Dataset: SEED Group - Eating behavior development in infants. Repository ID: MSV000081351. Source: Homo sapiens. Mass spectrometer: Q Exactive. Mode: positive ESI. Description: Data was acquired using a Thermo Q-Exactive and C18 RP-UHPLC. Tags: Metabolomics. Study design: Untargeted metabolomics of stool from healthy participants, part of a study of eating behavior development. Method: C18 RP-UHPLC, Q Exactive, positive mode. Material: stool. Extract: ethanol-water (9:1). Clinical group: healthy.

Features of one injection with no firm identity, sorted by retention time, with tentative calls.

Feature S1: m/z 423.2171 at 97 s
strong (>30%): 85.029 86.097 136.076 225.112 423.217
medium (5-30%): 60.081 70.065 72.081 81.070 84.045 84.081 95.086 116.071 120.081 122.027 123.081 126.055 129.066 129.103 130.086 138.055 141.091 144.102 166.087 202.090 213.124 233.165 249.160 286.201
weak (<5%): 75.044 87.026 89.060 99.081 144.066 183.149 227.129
Low-mass fragments fit 144.102 C7H14NO2+, 141.091 C8H13O2+, 138.055 C7H8NO2+, 136.076 C8H10NO+, 130.086 C6H12NO2+, 129.103 C6H13N2O+, 129.066 C5H9N2O2+, 126.055 C6H8NO2+, 123.081 C8H11O+, 120.081 C8H10N+, 116.071 C5H10NO2+, 95.086 C7H11+, 86.097 C5H12N+, 85.029 C4H5O2+, 84.081 C5H10N+, 84.045 C4H6NO+, 81.070 C6H9+, 72.081 C4H10N+, 70.065 C4H8N+, 60.081 C3H10N+.

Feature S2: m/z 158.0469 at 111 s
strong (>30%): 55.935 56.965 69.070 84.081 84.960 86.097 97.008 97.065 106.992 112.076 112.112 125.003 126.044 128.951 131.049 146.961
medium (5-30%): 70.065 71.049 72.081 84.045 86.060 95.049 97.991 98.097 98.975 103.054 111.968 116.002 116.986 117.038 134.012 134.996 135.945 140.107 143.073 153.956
Low-mass fragments fit 95.049 C6H7O+, 84.045 C4H6NO+, 71.049 C4H7O+, 70.065 C4H8N+, 69.070 C5H9+.

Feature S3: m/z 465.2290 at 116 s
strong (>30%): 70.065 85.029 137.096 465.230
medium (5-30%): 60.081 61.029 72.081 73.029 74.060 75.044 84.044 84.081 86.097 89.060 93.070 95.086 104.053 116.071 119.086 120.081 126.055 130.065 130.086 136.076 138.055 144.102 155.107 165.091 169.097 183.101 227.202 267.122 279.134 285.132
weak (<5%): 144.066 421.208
Low-mass fragments fit 155.107 C9H15O2+, 144.102 C7H14NO2+, 144.066 C6H10NO3+, 138.055 C7H8NO2+, 137.096 C9H13O+, 136.076 C8H10NO+, 130.086 C6H12NO2+, 130.065 C9H8N+, 126.055 C6H8NO2+, 120.081 C8H10N+, 119.086 C9H11+, 116.071 C5H10NO2+, 95.086 C7H11+, 93.070 C7H9+, 89.060 C4H9O2+, 86.097 C5H12N+, 85.029 C4H5O2+, 84.081 C5H10N+, 84.044 C4H6NO+, 75.044 C3H7O2+, 74.060 C3H8NO+, 73.029 C3H5O2+, 72.081 C4H10N+, 70.065 C4H8N+, 61.029 C2H5O2+, 60.081 C3H10N+.

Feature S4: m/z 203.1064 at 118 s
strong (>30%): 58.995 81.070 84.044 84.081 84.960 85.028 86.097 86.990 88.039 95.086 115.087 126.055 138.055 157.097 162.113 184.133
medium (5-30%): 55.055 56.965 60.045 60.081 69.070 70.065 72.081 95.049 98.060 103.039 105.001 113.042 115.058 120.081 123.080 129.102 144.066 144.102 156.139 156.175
Low-mass fragments fit 156.139 C9H18NO+, 123.080 C8H11O+, 95.086 C7H11+, 95.049 C6H7O+, 86.097 C5H12N+, 85.028 C4H5O2+, 84.081 C5H10N+, 81.070 C6H9+, 72.081 C4H10N+, 70.065 C4H8N+, 69.070 C5H9+, 60.081 C3H10N+, 55.055 C4H7+.

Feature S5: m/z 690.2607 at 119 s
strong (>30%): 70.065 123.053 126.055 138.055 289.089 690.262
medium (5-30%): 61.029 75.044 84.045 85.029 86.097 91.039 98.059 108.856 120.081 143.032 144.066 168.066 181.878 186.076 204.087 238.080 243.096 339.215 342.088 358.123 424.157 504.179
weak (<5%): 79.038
Tentative composition C29H41N5NaO13+. Another ion of the same compound would help confirm this. (p = 0.70).
Annotated peaks: 690.262 C29H41N5NaO13+ (precursor); 504.179 C18H31N3NaO12+; 289.089 C10H18NaO8+; 238.080 C8H13N3NaO4+; 204.087 C8H14NO5+; 186.076 C8H12NO4+; 168.066 C8H10NO3+; 144.066 C6H10NO3+; 143.032 C4H8NaO4+; 138.055 C7H8NO2+; 126.055 C6H8NO2+; 123.053 C4H8N2NaO+; 120.081 C8H10N+; 98.059 C5H8NO+; 91.039 C3H7O3+; 86.097 C5H12N+; 85.029 C4H5O2+; 84.045 C4H6NO+; 75.044 C3H7O2+; 70.065 C4H8N+; 61.029 C2H5O2+

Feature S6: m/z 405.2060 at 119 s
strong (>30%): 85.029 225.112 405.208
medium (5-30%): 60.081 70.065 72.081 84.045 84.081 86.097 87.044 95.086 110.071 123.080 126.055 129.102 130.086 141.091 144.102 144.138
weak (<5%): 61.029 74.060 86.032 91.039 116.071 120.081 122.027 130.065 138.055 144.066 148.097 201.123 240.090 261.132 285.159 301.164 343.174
Low-mass fragments fit 144.138 C8H18NO+, 144.102 C7H14NO2+, 141.091 C8H13O2+, 130.086 C6H12NO2+, 129.102 C6H13N2O+, 126.055 C6H8NO2+, 123.080 C8H11O+, 110.071 C5H8N3+, 95.086 C7H11+, 87.044 C4H7O2+, 86.097 C5H12N+, 85.029 C4H5O2+, 84.081 C5H10N+, 84.045 C4H6NO+, 72.081 C4H10N+, 70.065 C4H8N+, 60.081 C3H10N+. Candidate ion formulas, none certain: C19H29N6O2S+, score 0.09.

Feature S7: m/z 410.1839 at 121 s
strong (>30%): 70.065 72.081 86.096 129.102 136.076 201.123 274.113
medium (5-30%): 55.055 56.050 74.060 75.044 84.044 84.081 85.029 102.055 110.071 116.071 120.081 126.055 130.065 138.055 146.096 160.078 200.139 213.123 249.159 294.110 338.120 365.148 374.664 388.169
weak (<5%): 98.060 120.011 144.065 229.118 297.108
Low-mass fragments fit 146.096 C10H12N+, 138.055 C7H8NO2+, 136.076 C8H10NO+, 130.065 C9H8N+, 129.102 C6H13N2O+, 126.055 C6H8NO2+, 120.081 C8H10N+, 116.071 C5H10NO2+, 110.071 C5H8N3+, 102.055 C4H8NO2+, 86.096 C5H12N+, 85.029 C4H5O2+, 84.081 C5H10N+, 84.044 C4H6NO+, 75.044 C3H7O2+, 74.060 C3H8NO+, 72.081 C4H10N+, 70.065 C4H8N+, 56.050 C3H6N+, 55.055 C4H7+. Candidate ion formulas, none certain: C20H29ClN3O4+, score 0.18.

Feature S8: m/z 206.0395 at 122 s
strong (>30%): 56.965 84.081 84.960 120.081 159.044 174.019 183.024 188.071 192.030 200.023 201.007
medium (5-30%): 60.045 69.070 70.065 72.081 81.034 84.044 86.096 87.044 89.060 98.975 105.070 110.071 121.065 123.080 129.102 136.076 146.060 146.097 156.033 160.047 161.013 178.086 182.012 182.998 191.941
Unknown.

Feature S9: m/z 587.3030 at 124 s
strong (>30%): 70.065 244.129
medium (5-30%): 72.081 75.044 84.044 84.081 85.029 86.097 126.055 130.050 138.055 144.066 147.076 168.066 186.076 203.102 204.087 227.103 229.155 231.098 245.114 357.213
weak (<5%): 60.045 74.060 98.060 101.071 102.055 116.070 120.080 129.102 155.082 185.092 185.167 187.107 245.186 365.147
Tentative composition C25H43N6O10+. (p = 0.57).
Annotated peaks: 244.129 C10H18N3O4+; 231.098 C9H15N2O5+; 229.155 C11H21N2O3+; 227.103 C10H15N2O4+; 204.087 C8H14NO5+; 203.102 C8H15N2O4+; 186.076 C8H12NO4+; 185.092 C8H13N2O3+; 168.066 C8H10NO3+; 147.076 C5H11N2O3+; 144.066 C6H10NO3+; 138.055 C7H8NO2+; 130.050 C5H8NO3+; 126.055 C6H8NO2+; 86.097 C5H12N+; 85.029 C4H5O2+; 84.081 C5H10N+; 84.044 C4H6NO+; 75.044 C3H7O2+; 72.081 C4H10N+; 70.065 C4H8N+

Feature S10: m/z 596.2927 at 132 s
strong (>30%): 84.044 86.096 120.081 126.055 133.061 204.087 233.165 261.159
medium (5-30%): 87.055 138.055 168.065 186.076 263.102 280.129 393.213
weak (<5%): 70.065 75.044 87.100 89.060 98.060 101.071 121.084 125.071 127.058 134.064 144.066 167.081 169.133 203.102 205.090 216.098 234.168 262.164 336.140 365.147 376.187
C27H42N5O10+; most likely C27H41N5O10 as [M+H]+. No structure assigned. (p = 0.82).
Annotated peaks: 393.213 C19H29N4O5+; 336.140 C12H22N3O8+; 280.129 C13H18N3O4+; 263.102 C13H15N2O4+; 261.159 C15H21N2O2+; 233.165 C14H21N2O+; 216.098 C8H14N3O4+; 204.087 C8H14NO5+; 186.076 C8H12NO4+; 168.065 C8H10NO3+; 144.066 C6H10NO3+; 138.055 C7H8NO2+; 133.061 C4H9N2O3+; 126.055 C6H8NO2+; 120.081 C8H10N+; 87.055 C3H7N2O+; 86.096 C5H12N+; 84.044 C4H6NO+
Possible structures for C27H41N5O10 [M+H]+ (probability): 5% CC(=O)NC1C(NC(=O)CC(NC(=O)C(Cc2ccccc2)NC(=O)C(N)CC(C)C)C(=O)O)OC(CO)C(O)C1O (in silico); 5% CC(=O)NC1C(NC(=O)CC(NC(=O)C(CC(C)C)NC(=O)C(N)Cc2ccccc2)C(=O)O)OC(CO)C(O)C1O (in silico); 4% CCC(C)C(NC(=O)C(N)Cc1ccccc1)C(=O)NC(CC(=O)NC1OC(CO)C(O)C(O)C1NC(C)=O)C(=O)O (in silico); 86% none of these

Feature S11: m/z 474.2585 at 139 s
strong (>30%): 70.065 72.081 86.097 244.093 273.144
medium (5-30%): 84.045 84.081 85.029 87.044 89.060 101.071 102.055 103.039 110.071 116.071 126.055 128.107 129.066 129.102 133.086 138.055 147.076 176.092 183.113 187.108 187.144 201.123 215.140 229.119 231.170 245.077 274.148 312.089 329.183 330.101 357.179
Low-mass fragments fit 147.076 C5H11N2O3+, 138.055 C7H8NO2+, 129.102 C6H13N2O+, 129.066 C5H9N2O2+, 128.107 C7H14NO+, 126.055 C6H8NO2+, 116.071 C5H10NO2+, 110.071 C5H8N3+, 103.039 C4H7O3+, 102.055 C4H8NO2+, 101.071 C4H9N2O+, 89.060 C4H9O2+, 87.044 C4H7O2+, 86.097 C5H12N+, 85.029 C4H5O2+, 84.081 C5H10N+, 84.045 C4H6NO+, 72.081 C4H10N+, 70.065 C4H8N+. Candidate ion formulas, none certain: C25H36N3O6+, score 0.08.

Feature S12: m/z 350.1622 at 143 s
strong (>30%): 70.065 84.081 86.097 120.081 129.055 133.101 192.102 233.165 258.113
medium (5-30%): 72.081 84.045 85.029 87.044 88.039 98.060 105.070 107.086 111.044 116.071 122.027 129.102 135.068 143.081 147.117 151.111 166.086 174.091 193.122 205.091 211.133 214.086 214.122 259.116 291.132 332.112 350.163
Low-mass fragments fit 147.117 C11H15+, 143.081 C6H11N2O2+, 129.102 C6H13N2O+, 129.055 C6H9O3+, 120.081 C8H10N+, 116.071 C5H10NO2+, 111.044 C6H7O2+, 107.086 C8H11+, 105.070 C8H9+, 98.060 C5H8NO+, 88.039 C3H6NO2+, 87.044 C4H7O2+, 86.097 C5H12N+, 85.029 C4H5O2+, 84.081 C5H10N+, 84.045 C4H6NO+, 72.081 C4H10N+, 70.065 C4H8N+. Candidate ion formulas, none certain: C17H25N3O3P+, score 0.39.

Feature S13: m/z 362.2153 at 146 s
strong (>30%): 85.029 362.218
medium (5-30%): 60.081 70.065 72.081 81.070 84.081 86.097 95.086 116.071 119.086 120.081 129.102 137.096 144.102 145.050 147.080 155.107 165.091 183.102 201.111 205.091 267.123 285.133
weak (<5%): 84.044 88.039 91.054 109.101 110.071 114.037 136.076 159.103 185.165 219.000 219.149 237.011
C17H32NO7+; most likely C17H31NO7 as [M+H]+. No structure assigned. (p = 0.95).
Annotated peaks: 362.218 C17H32NO7+ (precursor); 285.133 C14H21O6+ loss of C3H11NO; 267.123 C14H19O5+ loss of C3H13NO2; 183.102 C10H15O3+; 165.091 C10H13O2+; 155.107 C9H15O2+; 147.080 C10H11O+; 145.050 C6H9O4+; 144.102 C7H14NO2+; 137.096 C9H13O+; 120.081 C8H10N+; 119.086 C9H11+; 116.071 C5H10NO2+; 95.086 C7H11+; 86.097 C5H12N+; 85.029 C4H5O2+; 84.081 C5H10N+; 81.070 C6H9+; 72.081 C4H10N+; 70.065 C4H8N+; 60.081 C3H10N+

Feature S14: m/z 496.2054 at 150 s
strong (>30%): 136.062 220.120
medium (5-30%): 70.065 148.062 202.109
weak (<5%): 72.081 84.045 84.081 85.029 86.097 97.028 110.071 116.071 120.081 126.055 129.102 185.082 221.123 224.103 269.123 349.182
Low-mass fragments fit 148.062 C6H6N5+, 136.062 C5H6N5+, 70.065 C4H8N+.

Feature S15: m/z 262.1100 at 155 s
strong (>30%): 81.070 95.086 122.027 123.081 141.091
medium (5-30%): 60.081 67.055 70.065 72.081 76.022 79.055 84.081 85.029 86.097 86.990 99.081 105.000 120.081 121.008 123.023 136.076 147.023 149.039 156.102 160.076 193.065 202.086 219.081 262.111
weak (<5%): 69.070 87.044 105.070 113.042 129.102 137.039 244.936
Tentative composition C11H20NO4S+. Likely class: Carboxylic acids and derivatives. (p = 0.60).
Annotated peaks: 262.111 C11H20NO4S+ (precursor); 160.076 C10H10NO+; 156.102 C8H14NO2+; 141.091 C8H13O2+; 136.076 C8H10NO+; 123.081 C8H11O+; 122.027 C3H8NO2S+; 120.081 C8H10N+; 113.042 C6H9S+; 105.070 C8H9+; 105.000 C3H5O2S+; 99.081 C6H11O+; 95.086 C7H11+; 87.044 C4H7O2+; 86.990 C3H3OS+; 86.097 C5H12N+; 85.029 C4H5O2+; 84.081 C5H10N+; 81.070 C6H9+; 79.055 C6H7+; 76.022 C2H6NS+; 72.081 C4H10N+; 70.065 C4H8N+; 67.055 C5H7+; 60.081 C3H10N+
